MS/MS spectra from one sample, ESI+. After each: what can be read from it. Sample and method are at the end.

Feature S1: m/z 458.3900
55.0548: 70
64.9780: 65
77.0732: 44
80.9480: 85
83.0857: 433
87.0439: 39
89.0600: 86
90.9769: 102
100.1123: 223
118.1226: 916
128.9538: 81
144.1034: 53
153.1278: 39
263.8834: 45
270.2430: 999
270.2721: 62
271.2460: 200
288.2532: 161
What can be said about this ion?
Small ions: 118.1226 C6H16NO+, 100.1123 C6H14N+, 89.0600 C4H9O2+, 83.0857 C6H11+, 55.0548 C4H7+. No confident formula. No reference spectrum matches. Retention 4.8 min.

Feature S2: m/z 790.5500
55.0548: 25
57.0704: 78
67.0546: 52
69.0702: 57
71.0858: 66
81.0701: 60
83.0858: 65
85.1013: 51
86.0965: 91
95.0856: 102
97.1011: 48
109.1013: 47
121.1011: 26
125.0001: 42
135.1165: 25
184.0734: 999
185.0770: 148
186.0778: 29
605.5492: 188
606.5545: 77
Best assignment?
Small ions: 95.0856 C7H11+, 86.0965 C5H12N+, 83.0858 C6H11+, 81.0701 C6H9+, 71.0858 C5H11+, 69.0702 C5H9+, 67.0546 C5H7+, 57.0704 C4H9+. No confident formula. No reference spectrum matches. Retention 5.3 min.

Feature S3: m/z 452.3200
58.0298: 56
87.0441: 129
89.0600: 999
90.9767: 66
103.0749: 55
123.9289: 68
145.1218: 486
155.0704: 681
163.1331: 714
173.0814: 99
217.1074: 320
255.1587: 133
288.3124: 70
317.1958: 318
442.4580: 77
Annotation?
[M+NH4]+ of C22H42O8; best candidate, uncertain: Bis[2-(2-butoxyethoxy)ethyl] hexandioate, CCCCOCCOCCOC(=O)CCCCC(=O)OCCOCCOCCCC. Confidence 0.68. Retention 2.3 min.
Structure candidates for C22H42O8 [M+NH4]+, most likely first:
- Bis[2-(2-butoxyethoxy)ethyl] hexandioate, CCCCOCCOCCOC(=O)CCCCC(=O)OCCOCCOCCCC (68%)
- bis[2-(2-butoxyethoxy)ethyl] 2-propylpropanedioate, CCCCOCCOCCOC(=O)C(CCC)C(=O)OCCOCCOCCCC (3%)
- none of these (29%)

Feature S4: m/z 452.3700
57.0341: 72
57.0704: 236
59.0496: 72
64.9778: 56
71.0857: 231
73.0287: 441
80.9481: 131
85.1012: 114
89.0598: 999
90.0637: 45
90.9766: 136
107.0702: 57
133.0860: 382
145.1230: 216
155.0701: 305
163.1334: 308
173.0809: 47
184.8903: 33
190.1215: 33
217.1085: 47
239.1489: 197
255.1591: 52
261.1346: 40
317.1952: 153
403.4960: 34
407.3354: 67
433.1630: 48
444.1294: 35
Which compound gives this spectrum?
Small ions: 163.1334 C8H19O3+, 89.0598 C4H9O2+, 85.1012 C6H13+, 73.0287 C3H5O2+, 71.0857 C5H11+, 59.0496 C3H7O+, 57.0704 C4H9+, 57.0341 C3H5O+. Commonly read as 89.0598 (polyethylene glycol unit), though other structures fit. No confident formula. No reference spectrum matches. Retention 5.0 min.

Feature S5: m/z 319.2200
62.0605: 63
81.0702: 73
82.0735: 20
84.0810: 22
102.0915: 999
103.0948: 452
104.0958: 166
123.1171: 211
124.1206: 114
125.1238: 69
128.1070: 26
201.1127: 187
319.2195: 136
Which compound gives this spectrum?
Small ions: 123.1171 C9H15+, 81.0702 C6H9+, 62.0605 C2H8NO+. No confident formula. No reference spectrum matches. Retention 1.6 min.

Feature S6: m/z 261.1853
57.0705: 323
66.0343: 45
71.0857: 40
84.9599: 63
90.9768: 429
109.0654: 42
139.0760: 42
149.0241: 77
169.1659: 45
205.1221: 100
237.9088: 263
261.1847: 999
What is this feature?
Precursor loses C4H8 to 205.1221. Small ions: 71.0857 C5H11+, 57.0705 C4H9+. No confident formula. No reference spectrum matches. Retention 1.3 min.

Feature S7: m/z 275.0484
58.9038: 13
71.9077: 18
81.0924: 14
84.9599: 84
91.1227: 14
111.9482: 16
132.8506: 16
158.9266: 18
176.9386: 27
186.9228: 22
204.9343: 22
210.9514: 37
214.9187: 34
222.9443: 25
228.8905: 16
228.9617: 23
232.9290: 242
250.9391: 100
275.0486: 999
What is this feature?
Tentative composition C13H11N2O3S+. Retention 1.4 min.

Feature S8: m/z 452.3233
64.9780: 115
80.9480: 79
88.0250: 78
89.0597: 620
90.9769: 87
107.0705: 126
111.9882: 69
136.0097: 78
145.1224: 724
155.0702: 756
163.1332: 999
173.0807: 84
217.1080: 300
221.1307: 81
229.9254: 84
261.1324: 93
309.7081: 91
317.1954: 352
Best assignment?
[M+NH4]+ of C22H42O8; best candidate, uncertain: Bis[2-(2-butoxyethoxy)ethyl] hexandioate, CCCCOCCOCCOC(=O)CCCCC(=O)OCCOCCOCCCC. Confidence 0.67. Retention 3.5 min.
Structure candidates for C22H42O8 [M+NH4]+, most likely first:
- Bis[2-(2-butoxyethoxy)ethyl] hexandioate, CCCCOCCOCCOC(=O)CCCCC(=O)OCCOCCOCCCC (67%)
- bis[2-(2-butoxyethoxy)ethyl] 2-propylpropanedioate, CCCCOCCOCCOC(=O)C(CCC)C(=O)OCCOCCOCCCC (3%)
- none of these (30%)

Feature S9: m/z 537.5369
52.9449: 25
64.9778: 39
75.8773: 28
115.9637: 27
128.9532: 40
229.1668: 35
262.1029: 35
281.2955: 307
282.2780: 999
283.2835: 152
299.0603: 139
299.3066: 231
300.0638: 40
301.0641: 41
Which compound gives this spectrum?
Candidate ion formulas, none certain: C34H69N2O2+ (46% of fragment height). Top candidate: [M+H]+ of C34H68N2O2. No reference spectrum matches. Retention 4.4 min.

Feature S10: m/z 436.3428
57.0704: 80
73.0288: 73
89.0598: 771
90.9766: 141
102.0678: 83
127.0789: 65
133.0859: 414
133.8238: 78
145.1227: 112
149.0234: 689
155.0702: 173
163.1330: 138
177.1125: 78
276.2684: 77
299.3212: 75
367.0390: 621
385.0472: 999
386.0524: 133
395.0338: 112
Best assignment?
Likely formula C26H42O4 ([M+NH4]+, ion C26H46NO4+). Class: Benzene and substituted derivatives. A better scan would help confirm this. Confidence 0.81. Retention 2.5 min.
Structure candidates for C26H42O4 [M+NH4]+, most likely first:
- Dinonyl phthalate, CCCCCCCCCOC(=O)c1ccccc1C(=O)OCCCCCCCCC (9%)
- Octyl decyl phthalate, CCCCCCCCCCOC(=O)c1ccccc1C(=O)OCCCCCCCC (4%)
- 1-O-heptyl 2-O-undecyl benzene-1,2-dicarboxylate, CCCCCCCCCCCOC(=O)c1ccccc1C(=O)OCCCCCCC (3%)
- bis(2-ethylheptyl) benzene-1,2-dicarboxylate, CCCCCC(CC)COC(=O)c1ccccc1C(=O)OCC(CC)CCCCC (3%)
- none of these (81%)

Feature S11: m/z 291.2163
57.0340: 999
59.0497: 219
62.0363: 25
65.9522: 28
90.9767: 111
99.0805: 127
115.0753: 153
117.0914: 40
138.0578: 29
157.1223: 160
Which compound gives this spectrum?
[M+H]+ of C15H30O5; a weak lead is C=CCOCC(C)OCC(C)OCC(C)OCC(C)O or something close to it. Confidence 0.51. Retention 3.0 min.
Structure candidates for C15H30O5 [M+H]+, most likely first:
- C=CCOCC(C)OCC(C)OCC(C)OCC(C)O (40%)
- 2-[2-[2-(2-prop-2-enoxypropoxy)propoxy]propoxy]propan-1-ol, C=CCOC(C)COC(C)COC(C)COC(C)CO (18%)
- none of these (42%)

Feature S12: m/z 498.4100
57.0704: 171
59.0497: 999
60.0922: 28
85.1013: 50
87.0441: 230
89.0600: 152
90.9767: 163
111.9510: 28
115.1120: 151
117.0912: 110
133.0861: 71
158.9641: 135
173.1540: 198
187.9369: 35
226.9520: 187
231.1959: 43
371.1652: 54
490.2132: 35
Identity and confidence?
Small ions: 89.0600 C4H9O2+, 87.0441 C4H7O2+, 85.1013 C6H13+, 59.0497 C3H7O+, 57.0704 C4H9+. Commonly read as 89.0600 (polyethylene glycol unit), though other structures fit. No confident formula. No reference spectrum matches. Retention 4.2 min.

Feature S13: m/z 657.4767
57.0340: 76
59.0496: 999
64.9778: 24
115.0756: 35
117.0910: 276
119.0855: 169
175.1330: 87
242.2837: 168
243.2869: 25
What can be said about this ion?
[M+H]+ of C33H68O12, probably PPG (11), CC(O)COC(C)COC(C)COC(C)COC(C)COC(C)COC(C)COC(C)COC(C)COC(C)COC(C)CO. Confidence 0.75. Retention 3.7 min.
Structure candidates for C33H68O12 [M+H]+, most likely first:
- PPG (11), CC(O)COC(C)COC(C)COC(C)COC(C)COC(C)COC(C)COC(C)COC(C)COC(C)COC(C)CO (75%)
- none of these (25%)

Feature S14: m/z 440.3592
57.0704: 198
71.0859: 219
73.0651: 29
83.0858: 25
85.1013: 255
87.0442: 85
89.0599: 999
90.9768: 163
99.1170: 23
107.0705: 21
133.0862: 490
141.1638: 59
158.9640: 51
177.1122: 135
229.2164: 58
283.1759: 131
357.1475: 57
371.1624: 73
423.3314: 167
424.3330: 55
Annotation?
Precursor loses NH3 to 423.3314. [M+NH4]+ of C22H46O7; a weak lead is CCCCCCCCCCOCCOCCOCCOCCOCCOCCO or something close to it. Class: Organooxygen compounds. Confidence 0.63. Retention 4.2 min.
Structure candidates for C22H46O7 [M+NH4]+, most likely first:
- CCCCCCCCCCOCCOCCOCCOCCOCCOCCO (63%)
- CC(C)CCCCCCCOCCOCCOCCOCCOCCOCCO (6%)
- none of these (31%)

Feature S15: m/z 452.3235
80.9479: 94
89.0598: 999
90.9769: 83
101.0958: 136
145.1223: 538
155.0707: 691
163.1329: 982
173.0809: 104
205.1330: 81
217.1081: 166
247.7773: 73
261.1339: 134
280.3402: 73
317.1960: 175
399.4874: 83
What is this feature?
[M+NH4]+ of C22H42O8; best candidate, uncertain: Bis[2-(2-butoxyethoxy)ethyl] hexandioate, CCCCOCCOCCOC(=O)CCCCC(=O)OCCOCCOCCCC. Confidence 0.68. Retention 2.9 min.
Structure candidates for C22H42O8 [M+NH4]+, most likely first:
- Bis[2-(2-butoxyethoxy)ethyl] hexandioate, CCCCOCCOCCOC(=O)CCCCC(=O)OCCOCCOCCCC (68%)
- bis[2-(2-butoxyethoxy)ethyl] 2-propylpropanedioate, CCCCOCCOCCOC(=O)C(CCC)C(=O)OCCOCCOCCCC (3%)
- none of these (29%)

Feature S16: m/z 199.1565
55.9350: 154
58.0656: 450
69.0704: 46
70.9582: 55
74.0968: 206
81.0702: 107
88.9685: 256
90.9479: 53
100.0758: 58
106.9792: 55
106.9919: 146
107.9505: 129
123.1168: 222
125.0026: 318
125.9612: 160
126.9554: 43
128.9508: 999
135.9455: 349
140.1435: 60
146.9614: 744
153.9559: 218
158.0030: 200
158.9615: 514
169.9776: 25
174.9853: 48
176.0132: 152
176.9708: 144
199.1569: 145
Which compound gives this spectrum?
Small ions: 140.1435 C9H18N+, 123.1168 C9H15+, 74.0968 C4H12N+, 58.0656 C3H8N+. No confident formula. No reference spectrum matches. Retention 1.6 min.

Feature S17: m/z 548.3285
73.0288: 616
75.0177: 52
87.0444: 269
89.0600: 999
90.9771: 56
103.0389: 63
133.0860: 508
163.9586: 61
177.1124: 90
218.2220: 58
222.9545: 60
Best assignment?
Likely formula C23H46O13 ([M+NH4]+, ion C23H50NO13+). Confidence 0.82. Retention 2.2 min.
Structure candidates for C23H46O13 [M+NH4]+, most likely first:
- O=C(O)CCOCCOCCOCCOCCOCCOCCOCCOCCOCCOCCO (24%)
- COC(=O)COCCOCCOCCOCCOCCOCCOCCOCCOCCOCCO (19%)
- none of these (57%)

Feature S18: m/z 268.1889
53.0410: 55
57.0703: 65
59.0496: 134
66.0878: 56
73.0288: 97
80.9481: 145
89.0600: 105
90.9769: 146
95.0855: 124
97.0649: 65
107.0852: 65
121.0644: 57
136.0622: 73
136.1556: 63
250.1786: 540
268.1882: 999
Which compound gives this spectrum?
Precursor loses H2O to 250.1786. Small ions: 95.0855 C7H11+, 89.0600 C4H9O2+, 73.0288 C3H5O2+, 59.0496 C3H7O+, 57.0703 C4H9+. Commonly read as 89.0600 (polyethylene glycol unit), though other structures fit. Candidate ion formulas, none certain: C15H26NO3+ (64% of fragment height). Top candidate: [M+H]+ of C15H25NO3. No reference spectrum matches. Retention 3.2 min.

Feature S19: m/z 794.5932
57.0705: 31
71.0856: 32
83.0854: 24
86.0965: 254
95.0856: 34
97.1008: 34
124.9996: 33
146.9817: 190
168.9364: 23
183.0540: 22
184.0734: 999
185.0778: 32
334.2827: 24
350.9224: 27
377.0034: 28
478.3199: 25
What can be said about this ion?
A weak lead: PC O-34:1;O3, C42H84NO10P, [M+H]+. Confidence 0.66. Retention 5.2 min.

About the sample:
Acquired on: Q Exactive
Run type: blank
Method: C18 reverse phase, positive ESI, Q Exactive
